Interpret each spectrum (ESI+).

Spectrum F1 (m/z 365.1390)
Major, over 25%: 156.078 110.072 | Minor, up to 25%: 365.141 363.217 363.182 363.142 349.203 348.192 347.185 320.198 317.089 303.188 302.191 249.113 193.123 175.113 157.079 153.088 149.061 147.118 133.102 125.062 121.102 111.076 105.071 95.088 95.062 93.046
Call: Best ion formula, uncertain: C20H22NaO5+. A better scan would help confirm this. (p = 0.73). Observed at 239 s.
Annotated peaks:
- 133.102: C10H13+
- 147.118: C11H15+
- 365.141: C20H22NaO5+ (precursor)

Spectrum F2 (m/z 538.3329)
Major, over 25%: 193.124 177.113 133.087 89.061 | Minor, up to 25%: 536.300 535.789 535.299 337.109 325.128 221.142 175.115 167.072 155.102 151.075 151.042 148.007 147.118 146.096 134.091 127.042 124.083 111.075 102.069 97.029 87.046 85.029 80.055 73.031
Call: Small ions: 89.061 C4H9O2+, 87.046 C4H7O2+. Possible markers: 89.061 (polyethylene glycol unit). Observed at 240 s.

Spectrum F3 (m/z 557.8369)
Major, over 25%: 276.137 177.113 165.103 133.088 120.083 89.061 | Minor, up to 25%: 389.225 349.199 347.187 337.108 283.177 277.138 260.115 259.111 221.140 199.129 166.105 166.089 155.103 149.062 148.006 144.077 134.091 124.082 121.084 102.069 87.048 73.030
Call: Small ions: 89.061 C4H9O2+, 73.030 C3H5O2+. Possible markers: 89.061 (polyethylene glycol unit). Observed at 241 s.

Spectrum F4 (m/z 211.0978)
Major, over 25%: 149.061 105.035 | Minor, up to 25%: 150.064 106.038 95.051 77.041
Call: Likely 2-(2-Hydroxyethoxy)ethyl benzoate, O=C(OCCOCCO)c1ccccc1 (C11H14O4, [M+H]+). Likely class: Benzene and substituted derivatives. (p = 0.75). Observed at 242 s.
Candidates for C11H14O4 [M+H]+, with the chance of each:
- 2-(2-Hydroxyethoxy)ethyl benzoate, O=C(OCCOCCO)c1ccccc1 (75%)
- not listed (25%)
Annotated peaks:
- 77.041: C6H5+ phenyl
- 95.051: C6H7O+
- 105.035: C7H5O+ benzoyl
- 149.061: C9H9O2+ (loss of C2H6O2)

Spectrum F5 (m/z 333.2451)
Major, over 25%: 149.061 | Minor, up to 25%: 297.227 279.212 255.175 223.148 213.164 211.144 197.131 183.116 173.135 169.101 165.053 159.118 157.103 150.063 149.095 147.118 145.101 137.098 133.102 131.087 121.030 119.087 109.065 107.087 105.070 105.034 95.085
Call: Best ion formula, uncertain: C21H33O3+. (p = 0.71). Observed at 244 s.
Candidates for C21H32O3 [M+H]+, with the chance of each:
- 17alpha-hydroxypregnenolone, CC(=O)C1(O)CCC2C3CC=C4CC(O)CCC4(C)C3CCC21C (6%)
- Alfaxalone, CC(=O)C1CCC2C3CCC4CC(O)CCC4(C)C3C(=O)CC12C (4%)
- not listed (90%)
Annotated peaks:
- 105.034: C7H5O+
- 131.087: C10H11+
- 133.102: C10H13+
- 137.098: C9H13O+
- 145.101: C11H13+
- 147.118: C11H15+
- 149.061: C9H9O2+
- 157.103: C12H13+
- 159.118: C12H15+
- 173.135: C13H17+
- 213.164: C16H21+
- 255.175: C18H23O+ (loss of C3H10O2)
- 279.212: C21H27+ (loss of 3 H2O)

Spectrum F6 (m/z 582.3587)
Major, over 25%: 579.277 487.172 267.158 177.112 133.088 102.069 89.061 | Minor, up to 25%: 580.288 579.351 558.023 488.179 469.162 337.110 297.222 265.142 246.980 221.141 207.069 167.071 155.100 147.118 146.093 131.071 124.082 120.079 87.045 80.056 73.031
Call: Best ion formula, uncertain: C38H48NO4+. This ion alone may not settle the call. (p = 0.67). Observed at 245 s.
Annotated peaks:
- 87.045: C4H7O2+
- 131.071: C6H11O3+
- 147.118: C11H15+
- 167.071: C9H11O3+
- 265.142: C15H21O4+
- 267.158: C15H23O4+
- 297.222: C21H29O+

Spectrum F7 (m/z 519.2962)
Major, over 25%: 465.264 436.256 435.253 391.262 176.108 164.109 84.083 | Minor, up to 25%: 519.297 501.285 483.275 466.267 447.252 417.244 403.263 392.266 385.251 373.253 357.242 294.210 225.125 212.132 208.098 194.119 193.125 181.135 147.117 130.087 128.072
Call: C24H43N2O10+; most likely C24H42N2O10 as [M+H]+. No structure assigned. A better scan would help confirm this. (p = 0.70). Observed at 246 s.
Annotated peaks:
- 84.083: C5H10N+
- 128.072: C6H10NO2+
- 130.087: C6H12NO2+
- 147.117: C11H15+
- 164.109: C10H14NO+
- 176.108: C11H14NO+
- 181.135: C10H17N2O+
- 193.125: C12H17O2+
- 194.119: C11H16NO2+
- 208.098: C11H14NO3+
- 225.125: C11H17N2O3+
- 294.210: C17H28NO3+
- 357.242: C18H33N2O5+
- 373.253: C22H33N2O3+
- 391.262: C22H35N2O4+
- 403.263: C23H35N2O4+
- 435.253: C23H35N2O6+ (loss of CH8O4)
- 447.252: C24H35N2O6+ (loss of H8O4)
- 465.264: C24H37N2O7+ (loss of 3 H2O)
- 483.275: C24H39N2O8+ (loss of 2 H2O)
- 501.285: C24H41N2O9+ (loss of H2O)
- 519.297: C24H43N2O10+ (precursor)

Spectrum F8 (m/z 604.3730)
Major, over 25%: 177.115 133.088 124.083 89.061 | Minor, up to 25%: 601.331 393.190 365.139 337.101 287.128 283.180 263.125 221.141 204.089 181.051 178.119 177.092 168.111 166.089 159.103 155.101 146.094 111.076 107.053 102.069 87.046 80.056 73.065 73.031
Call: Small ions: 89.061 C4H9O2+, 87.046 C4H7O2+. Possible markers: 89.061 (polyethylene glycol unit). Observed at 247 s.

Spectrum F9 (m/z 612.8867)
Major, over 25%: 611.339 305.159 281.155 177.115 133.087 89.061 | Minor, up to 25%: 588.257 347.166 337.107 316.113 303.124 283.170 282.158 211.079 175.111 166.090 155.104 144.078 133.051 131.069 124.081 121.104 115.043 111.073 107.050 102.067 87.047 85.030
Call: Small ions: 89.061 C4H9O2+, 85.030 C4H5O2+. Possible markers: 89.061 (polyethylene glycol unit). Observed at 247 s.

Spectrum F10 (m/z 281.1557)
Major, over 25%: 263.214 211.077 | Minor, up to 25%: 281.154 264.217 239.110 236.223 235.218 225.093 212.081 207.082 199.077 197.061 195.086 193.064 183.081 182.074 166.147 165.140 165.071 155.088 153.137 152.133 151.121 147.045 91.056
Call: Composition C19H21O2+; not identified further. A better scan would help confirm this. Some main peaks are unassigned, so the spectrum may be mixed. Observed at 249 s.

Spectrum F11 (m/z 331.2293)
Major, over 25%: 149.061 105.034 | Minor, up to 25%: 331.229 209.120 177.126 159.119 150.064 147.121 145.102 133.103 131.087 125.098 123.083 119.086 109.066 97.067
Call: Tentatively hydroxyprogesterone, CC(=O)C1(O)CCC2C3CCC4=CC(=O)CCC4(C)C3CCC21C or a related isomer (C21H30O3, [M+H]+). Likely class: Steroids and steroid derivatives. A better scan would help confirm this. (p = 0.55). Observed at 250 s.
Candidates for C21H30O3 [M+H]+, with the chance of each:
- hydroxyprogesterone, CC(=O)C1(O)CCC2C3CCC4=CC(=O)CCC4(C)C3CCC21C (27%)
- 16alpha-hydroxyprogesterone, CC(=O)C1C(O)CC2C3CCC4=CC(=O)CCC4(C)C3CCC21C (20%)
- CC(=O)C1CCC2(O)C3CCC4=CC(=O)CCC4(C)C3CCC12C (5%)
- 15beta-Hydroxyprogesterone, CC(=O)C1CC(O)C2C3CCC4=CC(=O)CCC4(C)C3CCC12C (4%)
- 12b-hydroxy-pregn-4-en-3,20-dione, CC(=O)C1CCC2C3CCC4=CC(=O)CCC4(C)C3CC(O)C12C (4%)
- not listed (40%)
Annotated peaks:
- 105.034: C7H5O+
- 109.066: C7H9O+
- 149.061: C9H9O2+
- 331.229: C21H31O3+ (precursor)

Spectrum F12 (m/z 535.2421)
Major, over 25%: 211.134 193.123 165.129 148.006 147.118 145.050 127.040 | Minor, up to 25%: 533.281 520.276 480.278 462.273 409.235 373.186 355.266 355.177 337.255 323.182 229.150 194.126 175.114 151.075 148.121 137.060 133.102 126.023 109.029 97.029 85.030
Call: Composition C24H39O13+; not identified further. A better scan would help confirm this. (p = 0.97). Observed at 255 s.
Annotated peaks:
- 85.030: C4H5O2+
- 97.029: C5H5O2+
- 109.029: C6H5O2+
- 127.040: C6H7O3+
- 133.102: C10H13+
- 137.060: C8H9O2+
- 145.050: C6H9O4+
- 147.118: C11H15+
- 151.075: C9H11O2+
- 165.129: C11H17O+
- 175.114: C12H15O+
- 193.123: C12H17O2+
- 211.134: C12H19O3+
- 355.177: C18H27O7+
- 373.186: C18H29O8+

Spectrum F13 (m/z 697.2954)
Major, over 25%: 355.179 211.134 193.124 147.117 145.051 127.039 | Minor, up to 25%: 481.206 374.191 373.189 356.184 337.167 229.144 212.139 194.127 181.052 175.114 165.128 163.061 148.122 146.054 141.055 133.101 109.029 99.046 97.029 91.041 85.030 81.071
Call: Best ion formula, uncertain: C30H49O18+. (p = 0.54). Observed at 257 s.
Annotated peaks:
- 81.071: C6H9+
- 85.030: C4H5O2+
- 91.041: C3H7O3+
- 97.029: C5H5O2+
- 99.046: C5H7O2+
- 109.029: C6H5O2+
- 127.039: C6H7O3+
- 133.101: C10H13+
- 145.051: C6H9O4+
- 147.117: C11H15+
- 163.061: C6H11O5+
- 165.128: C11H17O+
- 175.114: C12H15O+
- 181.052: C9H9O4+
- 193.124: C12H17O2+
- 211.134: C12H19O3+
- 229.144: C12H21O4+
- 337.167: C18H25O6+
- 355.179: C18H27O7+
- 373.189: C18H29O8+

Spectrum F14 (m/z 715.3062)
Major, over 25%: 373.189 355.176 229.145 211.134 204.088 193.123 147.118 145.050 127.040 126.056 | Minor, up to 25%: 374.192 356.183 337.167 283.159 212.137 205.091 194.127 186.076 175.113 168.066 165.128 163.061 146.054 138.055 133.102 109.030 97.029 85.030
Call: Small ions: 85.030 C4H5O2+. Observed at 258 s.

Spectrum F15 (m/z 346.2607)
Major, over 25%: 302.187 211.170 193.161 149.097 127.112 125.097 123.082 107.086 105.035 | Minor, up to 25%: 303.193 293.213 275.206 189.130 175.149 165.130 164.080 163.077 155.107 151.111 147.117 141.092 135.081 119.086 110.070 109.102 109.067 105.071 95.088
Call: C18H36NO5+; most likely C18H32O5 as [M+NH4]+. No structure assigned. A better scan would help confirm this. (p = 0.85). Observed at 259 s.
Annotated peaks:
- 95.088: C7H11+
- 105.035: C7H5O+
- 105.071: C8H9+
- 107.086: C8H11+
- 109.067: C7H9O+
- 109.102: C8H13+
- 119.086: C9H11+
- 123.082: C8H11O+
- 125.097: C8H13O+
- 127.112: C8H15O+
- 135.081: C9H11O+
- 141.092: C8H13O2+
- 147.117: C11H15+
- 149.097: C10H13O+
- 151.111: C10H15O+
- 155.107: C9H15O2+
- 163.077: C10H11O2+
- 175.149: C13H19+
- 211.170: C13H23O2+
- 293.213: C18H29O3+ (loss of 2 H2O + NH3)

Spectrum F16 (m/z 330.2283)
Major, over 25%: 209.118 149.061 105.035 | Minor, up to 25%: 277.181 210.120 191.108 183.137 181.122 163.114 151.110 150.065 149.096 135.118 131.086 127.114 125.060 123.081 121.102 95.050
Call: C17H32NO5+; most likely C17H28O5 as [M+NH4]+. No structure assigned. A better scan would help confirm this. (p = 0.76). Observed at 262 s.
Annotated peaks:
- 105.035: C7H5O+
- 125.060: C7H9O2+
- 127.114: C8H15O+
- 149.061: C9H9O2+
- 163.114: C11H15O+

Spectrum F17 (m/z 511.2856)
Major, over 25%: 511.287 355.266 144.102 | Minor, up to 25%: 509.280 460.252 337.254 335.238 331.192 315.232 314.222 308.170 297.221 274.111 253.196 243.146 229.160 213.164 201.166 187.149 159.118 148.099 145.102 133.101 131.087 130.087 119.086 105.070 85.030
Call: Small ions: 85.030 C4H5O2+. Candidate ion formulas, none certain: C26H43N2O6S+ 0.15. Observed at 263 s.

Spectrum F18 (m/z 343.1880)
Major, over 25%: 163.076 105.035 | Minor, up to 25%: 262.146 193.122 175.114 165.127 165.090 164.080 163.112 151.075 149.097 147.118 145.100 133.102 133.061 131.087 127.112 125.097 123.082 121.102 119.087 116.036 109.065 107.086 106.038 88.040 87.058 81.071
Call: Small ions: 88.040 C3H6NO2+, 81.071 C6H9+. Candidate ion formulas, none certain: C16H27N2O6+ 0.14. Observed at 264 s.

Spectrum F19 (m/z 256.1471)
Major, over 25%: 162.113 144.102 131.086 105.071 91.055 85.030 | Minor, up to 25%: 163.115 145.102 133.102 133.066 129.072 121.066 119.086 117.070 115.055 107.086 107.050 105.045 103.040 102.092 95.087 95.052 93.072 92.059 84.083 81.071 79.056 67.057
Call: Small ions: 95.087 C7H11+, 93.072 C7H9+, 84.083 C5H10N+, 81.071 C6H9+, 79.056 C6H7+. Observed at 264 s.

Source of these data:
Sample origin: Homo sapiens
Acquired on: maXis
Preparation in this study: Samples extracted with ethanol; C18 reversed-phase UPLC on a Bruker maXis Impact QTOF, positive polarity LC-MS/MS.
Method: C18 RP-UPLC maXis Impact positive mode
Material: feces
Clinical group: healthy late preterm infant
